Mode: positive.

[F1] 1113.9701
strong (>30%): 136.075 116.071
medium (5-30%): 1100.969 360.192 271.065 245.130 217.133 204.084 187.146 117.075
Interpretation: Low-mass fragments fit 116.071 C5H10NO2+. Formula: undetermined. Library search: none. Retention time: 6.2 min.

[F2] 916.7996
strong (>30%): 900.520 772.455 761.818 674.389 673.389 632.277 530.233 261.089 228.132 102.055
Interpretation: Low-mass fragments fit 102.055 C4H8NO2+. Formula: undetermined. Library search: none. Retention time: 6.3 min.

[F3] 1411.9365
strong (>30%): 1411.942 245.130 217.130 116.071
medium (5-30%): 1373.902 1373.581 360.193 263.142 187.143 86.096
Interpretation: Low-mass fragments fit 116.071 C5H10NO2+, 86.096 C5H12N+. Commonly read as 86.096 (leucine or isoleucine immonium), though other structures fit. Formula: undetermined. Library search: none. Retention time: 6.4 min.

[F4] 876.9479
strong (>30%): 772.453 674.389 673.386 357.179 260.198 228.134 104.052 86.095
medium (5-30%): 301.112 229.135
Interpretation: Low-mass fragments fit 86.095 C5H12N+. Commonly read as 86.095 (leucine or isoleucine immonium), though other structures fit. Formula: undetermined. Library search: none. Retention time: 6.4 min.

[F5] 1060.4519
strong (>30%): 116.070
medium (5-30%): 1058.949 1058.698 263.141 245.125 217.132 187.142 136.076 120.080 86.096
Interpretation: Low-mass fragments fit 116.070 C5H10NO2+, 86.096 C5H12N+. Commonly read as 86.096 (leucine or isoleucine immonium), though other structures fit. Formula: undetermined. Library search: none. Retention time: 6.5 min.

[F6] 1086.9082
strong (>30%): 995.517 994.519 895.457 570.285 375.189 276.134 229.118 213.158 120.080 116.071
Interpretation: Low-mass fragments fit 116.071 C5H10NO2+. Formula: undetermined. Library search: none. Retention time: 6.6 min.

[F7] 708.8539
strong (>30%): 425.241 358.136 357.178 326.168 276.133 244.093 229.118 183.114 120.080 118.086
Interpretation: Low-mass fragments fit 118.086 C5H12NO2+. Formula: undetermined. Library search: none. Retention time: 6.5 min.

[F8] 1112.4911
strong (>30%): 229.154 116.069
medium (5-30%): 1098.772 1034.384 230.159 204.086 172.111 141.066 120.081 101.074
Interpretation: Low-mass fragments fit 116.069 C5H10NO2+. Formula: undetermined. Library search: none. Retention time: 6.6 min.

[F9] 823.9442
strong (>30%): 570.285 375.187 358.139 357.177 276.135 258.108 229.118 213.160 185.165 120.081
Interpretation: Formula: undetermined. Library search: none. Retention time: 6.6 min.

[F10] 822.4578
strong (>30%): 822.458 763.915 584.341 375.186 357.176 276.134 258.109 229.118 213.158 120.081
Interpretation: Formula: undetermined. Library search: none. Retention time: 6.2 min.

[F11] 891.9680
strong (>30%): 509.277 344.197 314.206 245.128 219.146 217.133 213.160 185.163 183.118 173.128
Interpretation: Formula: undetermined. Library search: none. Retention time: 6.3 min.

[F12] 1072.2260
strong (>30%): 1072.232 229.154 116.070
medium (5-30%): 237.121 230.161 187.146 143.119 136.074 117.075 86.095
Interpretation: Low-mass fragments fit 116.070 C5H10NO2+, 86.095 C5H12N+. Commonly read as 86.095 (leucine or isoleucine immonium), though other structures fit. Formula: undetermined. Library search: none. Retention time: 6.6 min.

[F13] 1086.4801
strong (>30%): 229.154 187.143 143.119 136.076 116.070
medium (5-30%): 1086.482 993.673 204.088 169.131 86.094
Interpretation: Low-mass fragments fit 136.076 C8H10NO+, 116.070 C5H10NO2+. Commonly read as 136.076 (tyrosine immonium), though other structures fit. Formula: undetermined. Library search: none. Retention time: 6.6 min.

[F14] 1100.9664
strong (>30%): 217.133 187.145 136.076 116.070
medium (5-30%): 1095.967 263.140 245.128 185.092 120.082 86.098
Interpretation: Low-mass fragments fit 116.070 C5H10NO2+, 86.098 C5H12N+. Commonly read as 86.098 (leucine or isoleucine immonium), though other structures fit. Formula: undetermined. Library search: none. Retention time: 6.4 min.

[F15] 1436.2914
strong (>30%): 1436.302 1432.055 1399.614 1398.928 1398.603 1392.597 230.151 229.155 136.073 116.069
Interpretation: Low-mass fragments fit 116.069 C5H10NO2+. Formula: undetermined. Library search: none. Retention time: 6.8 min.

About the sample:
Species: Solanum tuberosum
MS platform: maXis Impact
Preparation in this study: Potato samples processed by six cooking methods, extracted, 5 ul injected on C18 reversed-phase UHPLC, Bruker maXis Impact, positive-mode LC-MS/MS.
Sample metadata: material: potato tuber; flesh color: Red; strain: All Red; method: C18 reversed-phase, positive polarity, maXis Impact; treatment: Steamed
Title: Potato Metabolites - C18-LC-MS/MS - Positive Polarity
Tags: Potato metabolites
Repository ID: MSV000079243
